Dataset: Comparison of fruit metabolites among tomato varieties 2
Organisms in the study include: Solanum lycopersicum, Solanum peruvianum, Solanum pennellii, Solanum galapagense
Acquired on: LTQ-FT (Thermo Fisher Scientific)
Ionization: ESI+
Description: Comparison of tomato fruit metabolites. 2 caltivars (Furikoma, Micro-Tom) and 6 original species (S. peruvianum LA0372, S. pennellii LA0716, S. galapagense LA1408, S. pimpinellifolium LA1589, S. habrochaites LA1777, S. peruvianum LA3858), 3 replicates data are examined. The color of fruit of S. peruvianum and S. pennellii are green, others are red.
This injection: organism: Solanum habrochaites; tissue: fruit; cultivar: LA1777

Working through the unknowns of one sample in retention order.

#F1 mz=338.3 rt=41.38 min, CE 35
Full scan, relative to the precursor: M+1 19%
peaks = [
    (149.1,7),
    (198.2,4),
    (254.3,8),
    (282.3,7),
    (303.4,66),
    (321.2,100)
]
Ion formula C22H44NO+; adduct and structure open. A better scan would help confirm this.

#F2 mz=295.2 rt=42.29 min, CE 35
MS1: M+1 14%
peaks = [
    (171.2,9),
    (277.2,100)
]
Best ion formula, uncertain: C18H31O3+. A better scan would help confirm this.

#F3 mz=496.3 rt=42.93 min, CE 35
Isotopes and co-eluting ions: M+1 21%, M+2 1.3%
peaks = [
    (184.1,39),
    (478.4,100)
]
Best ion formula, uncertain: C24H51NO7P+. A better scan would help confirm this.
